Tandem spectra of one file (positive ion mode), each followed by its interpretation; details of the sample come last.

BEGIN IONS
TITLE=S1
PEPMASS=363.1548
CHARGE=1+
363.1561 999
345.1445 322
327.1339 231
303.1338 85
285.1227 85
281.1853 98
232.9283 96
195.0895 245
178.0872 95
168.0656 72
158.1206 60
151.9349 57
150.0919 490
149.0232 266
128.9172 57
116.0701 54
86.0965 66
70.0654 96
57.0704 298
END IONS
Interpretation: Neutral losses: H2O to 345.1445, 2 H2O to 327.1339, C2H4O2 to 303.1338. Ranked ion formulas (unconfirmed): C18H23N2O6+ (75% of fragment height). The first would be C18H22N2O6 as [M+H]+. Assuming C18H23N2O6+: fragments: 345.1445 C18H21N2O5+, 327.1339 C18H19N2O4+, 303.1338 C16H19N2O4+, 285.1227 C16H17N2O3+, 168.0656 C8H10NO3+, 150.0919 C9H12NO+, 149.0232 C8H5O3+, 116.0701 C5H10NO2+, 86.0965 C5H12N+, 70.0654 C4H8N+, 57.0704 C4H9+. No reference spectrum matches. Elutes at 139 s.

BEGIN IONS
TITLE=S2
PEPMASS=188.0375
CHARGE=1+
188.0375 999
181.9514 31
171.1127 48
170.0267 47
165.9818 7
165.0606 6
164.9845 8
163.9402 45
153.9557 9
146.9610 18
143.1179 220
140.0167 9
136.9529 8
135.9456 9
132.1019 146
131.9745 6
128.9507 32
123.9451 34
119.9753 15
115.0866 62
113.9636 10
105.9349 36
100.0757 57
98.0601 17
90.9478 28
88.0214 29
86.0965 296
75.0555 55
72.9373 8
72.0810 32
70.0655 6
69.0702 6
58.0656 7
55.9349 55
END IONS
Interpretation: Neutral losses: H2O to 170.0267. Low-mass fragments fit 100.0757 C5H10NO+, 98.0601 C5H8NO+. No formula scored well. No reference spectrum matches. Elutes at 31 s.

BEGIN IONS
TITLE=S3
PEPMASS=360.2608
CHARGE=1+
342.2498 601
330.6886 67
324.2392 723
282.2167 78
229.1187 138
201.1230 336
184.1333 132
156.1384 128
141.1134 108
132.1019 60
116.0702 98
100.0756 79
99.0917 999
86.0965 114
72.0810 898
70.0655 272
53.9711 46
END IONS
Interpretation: Neutral losses: H2O to 342.2498, 2 H2O to 324.2392. Ranked ion formulas (unconfirmed): C16H34N5O4+ (94% of fragment height). The first would be C16H33N5O4 as [M+H]+. Assuming C16H34N5O4+: fragments: 342.2498 C16H32N5O3+, 324.2392 C16H30N5O2+, 282.2167 C15H28N3O2+, 229.1187 C10H17N2O4+, 201.1230 C9H17N2O3+, 184.1333 C10H18NO2+, 156.1384 C9H18NO+, 141.1134 C6H13N4+, 132.1019 C6H14NO2+, 116.0702 C5H10NO2+, 100.0756 C5H10NO+, 99.0917 C5H11N2+, 86.0965 C5H12N+, 72.0810 C4H10N+, 70.0655 C4H8N+. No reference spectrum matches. Elutes at 144 s.

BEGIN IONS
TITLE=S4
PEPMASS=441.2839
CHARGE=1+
405.2618 154 C24H37O5+ loss of 2 H2O
388.2561 132
387.2518 999 C24H35O4+ loss of 3 H2O
369.2437 505 C24H33O3+ loss of H8O4
351.2321 400 C24H31O2+ loss of H10O5
333.2198 79
315.2106 88
289.2158 83 C19H29O2+ loss of C5H12O5
271.2056 164
270.1971 83
269.1882 486
253.1943 163
251.1784 138
245.1505 86
199.1473 76 C15H19+
177.0543 299 C10H9O3+
161.0383 59
159.1160 102 C12H15+
145.1015 91 C11H13+
133.1014 126 C10H13+
107.0859 80 C8H11+
106.9424 61
105.0699 74 C8H9+
95.0854 139 C7H11+
93.0696 75 C7H9+
81.0702 77 C6H9+
72.0811 80
70.0654 62
END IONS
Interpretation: Likely formula C24H40O7 ([M+H]+, ion C24H41O7+). (p = 0.79). Elutes at 215 s.

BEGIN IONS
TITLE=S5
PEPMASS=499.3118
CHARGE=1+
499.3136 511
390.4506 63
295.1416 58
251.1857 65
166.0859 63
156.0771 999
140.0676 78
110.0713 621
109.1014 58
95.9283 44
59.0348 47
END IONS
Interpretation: Low-mass fragments fit 110.0713 C5H8N3+, 109.1014 C8H13+. Possible markers: 110.0713 (histidine immonium). Ranked ion formulas (unconfirmed): C24H43N4O7+ (80% of fragment height). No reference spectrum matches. Elutes at 223 s.

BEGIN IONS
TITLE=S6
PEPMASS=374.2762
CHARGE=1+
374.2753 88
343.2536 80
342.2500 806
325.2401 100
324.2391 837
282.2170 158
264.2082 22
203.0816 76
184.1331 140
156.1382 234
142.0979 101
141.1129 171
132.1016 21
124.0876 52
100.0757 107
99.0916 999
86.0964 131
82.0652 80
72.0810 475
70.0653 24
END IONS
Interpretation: Neutral losses: CH4O to 342.2500. Low-mass fragments fit 156.1382 C9H18NO+, 141.1129 C6H13N4+, 100.0757 C5H10NO+, 99.0916 C5H11N2+, 86.0964 C5H12N+, 82.0652 C5H8N+, 72.0810 C4H10N+. Ranked ion formulas (unconfirmed): C17H36N5O4+ (93% of fragment height). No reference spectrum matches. Elutes at 161 s.

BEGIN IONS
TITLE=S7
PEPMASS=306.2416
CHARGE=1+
306.2417 664 C19H32NO2+ precursor
219.1379 73 C14H19O2+ loss of C5H13N
214.1805 64 C12H24NO2+ loss of C7H8
181.1051 145
180.1018 999 C10H14NO2+ loss of C9H18
133.1013 73 C10H13+ loss of C9H19NO2
126.0920 73 C7H12NO+ loss of C12H20O
119.0856 73 C9H11+ loss of C10H21NO2
91.0542 427 C7H7+
67.9384 49
58.0656 95 C3H8N+
END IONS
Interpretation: Likely formula C19H32NO2 ([M]+, ion C19H32NO2+). This scan alone may not settle the call. (p = 0.71). Elutes at 231 s.
Possible structures for C19H32NO2 [M]+ (probability): C[N+](C)(CCCCCCCCCC(=O)O)Cc1ccccc1 (in silico): 15%; not listed: 85%

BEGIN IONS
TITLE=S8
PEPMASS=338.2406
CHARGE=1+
338.2411 999 C16H33N3NaO3+ precursor
322.1389 68
315.8858 67
253.2163 30
239.1390 156
188.0807 35
173.1172 36 C9H17O3+ loss of C7H16N3Na
169.9308 29
85.0397 483 C3H5N2O+
70.0654 47 C4H8N+
END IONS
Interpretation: Likely formula C16H33N3O3 ([M+Na]+, ion C16H33N3NaO3+). Another ion of the same compound would help confirm this. (p = 0.75). Elutes at 138 s.

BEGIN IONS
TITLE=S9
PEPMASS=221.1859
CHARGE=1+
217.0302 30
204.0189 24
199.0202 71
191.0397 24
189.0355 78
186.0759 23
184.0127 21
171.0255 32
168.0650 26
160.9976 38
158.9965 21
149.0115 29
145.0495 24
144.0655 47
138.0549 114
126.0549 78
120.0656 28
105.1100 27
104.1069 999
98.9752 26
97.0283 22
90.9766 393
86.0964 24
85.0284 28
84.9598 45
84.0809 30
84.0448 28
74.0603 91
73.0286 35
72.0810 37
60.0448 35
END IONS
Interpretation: Low-mass fragments fit 104.1069 C5H14NO+, 74.0603 C3H8NO+. Possible markers: 104.1069 (choline). No formula scored well. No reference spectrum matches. Elutes at 17 s.

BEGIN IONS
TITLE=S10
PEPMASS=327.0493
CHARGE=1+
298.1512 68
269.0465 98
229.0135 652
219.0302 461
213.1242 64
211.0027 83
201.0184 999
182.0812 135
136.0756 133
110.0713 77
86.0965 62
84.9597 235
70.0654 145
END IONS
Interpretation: Low-mass fragments fit 136.0756 C8H10NO+, 110.0713 C5H8N3+, 86.0965 C5H12N+, 70.0654 C4H8N+. No formula scored well. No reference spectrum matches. Elutes at 29 s.

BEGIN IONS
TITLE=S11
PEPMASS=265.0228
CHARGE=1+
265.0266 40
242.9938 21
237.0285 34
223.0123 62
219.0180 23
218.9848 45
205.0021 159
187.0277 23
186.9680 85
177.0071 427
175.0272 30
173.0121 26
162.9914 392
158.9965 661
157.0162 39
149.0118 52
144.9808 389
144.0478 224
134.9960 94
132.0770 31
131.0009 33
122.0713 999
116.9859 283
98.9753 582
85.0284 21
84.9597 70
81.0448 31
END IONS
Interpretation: Neutral losses: C2H4O2 to 205.0021. Ranked ion formulas (unconfirmed): C6H9N4O6S+ (78% of fragment height). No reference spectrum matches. Elutes at 19 s.

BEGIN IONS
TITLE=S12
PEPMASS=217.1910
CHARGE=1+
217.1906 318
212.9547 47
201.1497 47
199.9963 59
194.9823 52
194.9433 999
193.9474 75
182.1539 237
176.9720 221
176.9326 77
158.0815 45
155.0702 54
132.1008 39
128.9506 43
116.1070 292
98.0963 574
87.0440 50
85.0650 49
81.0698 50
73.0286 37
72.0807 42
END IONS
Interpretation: Neutral losses: H2O + NH3 to 182.1539. Low-mass fragments fit 116.1070 C6H14NO+, 98.0963 C6H12N+, 87.0440 C4H7O2+. No formula scored well. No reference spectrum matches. Elutes at 51 s.

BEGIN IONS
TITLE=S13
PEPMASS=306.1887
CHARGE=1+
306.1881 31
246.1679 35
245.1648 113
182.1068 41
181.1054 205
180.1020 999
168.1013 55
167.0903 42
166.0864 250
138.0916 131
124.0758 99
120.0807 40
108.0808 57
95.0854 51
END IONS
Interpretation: Low-mass fragments fit 138.0916 C8H12NO+, 124.0758 C7H10NO+, 108.0808 C7H10N+, 95.0854 C7H11+. No formula scored well. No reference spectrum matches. Elutes at 196 s.

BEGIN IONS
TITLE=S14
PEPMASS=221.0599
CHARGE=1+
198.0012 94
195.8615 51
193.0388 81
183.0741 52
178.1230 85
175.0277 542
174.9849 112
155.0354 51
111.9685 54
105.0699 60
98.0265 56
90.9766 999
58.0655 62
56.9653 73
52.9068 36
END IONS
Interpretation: Low-mass fragments fit 58.0655 C3H8N+. No formula scored well. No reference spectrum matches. Elutes at 196 s.

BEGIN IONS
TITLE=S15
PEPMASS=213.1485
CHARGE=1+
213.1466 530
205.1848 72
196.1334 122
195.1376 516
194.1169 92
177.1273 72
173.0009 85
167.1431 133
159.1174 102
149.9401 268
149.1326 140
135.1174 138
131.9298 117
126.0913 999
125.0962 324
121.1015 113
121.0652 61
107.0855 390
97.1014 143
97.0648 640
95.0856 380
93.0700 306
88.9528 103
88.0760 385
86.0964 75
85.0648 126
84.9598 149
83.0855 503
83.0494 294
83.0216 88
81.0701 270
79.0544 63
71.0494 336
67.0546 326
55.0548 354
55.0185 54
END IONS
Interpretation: Neutral losses: H2O to 195.1376, CH2O2 to 167.1431, 3 H2O to 159.1174, CH2O2 + H2O to 149.1326. Low-mass fragments fit 167.1431 C11H19O+, 149.1326 C11H17+, 135.1174 C10H15+, 125.0962 C8H13O+, 121.1015 C9H13+, 107.0855 C8H11+, 97.1014 C7H13+, 97.0648 C6H9O+, 95.0856 C7H11+, 93.0700 C7H9+, 85.0648 C5H9O+, 83.0855 C6H11+, 83.0494 C5H7O+, 81.0701 C6H9+, 79.0544 C6H7+, 71.0494 C4H7O+, 67.0546 C5H7+, 55.0548 C4H7+, 55.0185 C3H3O+. No formula scored well. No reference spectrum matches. Elutes at 165 s.

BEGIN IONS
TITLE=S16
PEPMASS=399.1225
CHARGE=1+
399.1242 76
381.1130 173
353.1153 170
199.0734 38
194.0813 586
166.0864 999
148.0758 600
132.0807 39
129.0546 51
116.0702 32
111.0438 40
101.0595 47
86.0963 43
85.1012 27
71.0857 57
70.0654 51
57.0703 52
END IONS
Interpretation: Neutral losses: H2O to 381.1130. Low-mass fragments fit 129.0546 C6H9O3+, 71.0857 C5H11+, 70.0654 C4H8N+, 57.0703 C4H9+. Ranked ion formulas (unconfirmed): C17H23N2O7S+ (97% of fragment height). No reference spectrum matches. Elutes at 151 s.

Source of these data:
Species: Mus musculus
MS platform: Q Exactive
Preparation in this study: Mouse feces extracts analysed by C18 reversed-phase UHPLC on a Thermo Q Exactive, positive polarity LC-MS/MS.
Genotype: Fpr1 knockout
Material: feces
Medium: low-fat diet
Project: SEED - Fpr1
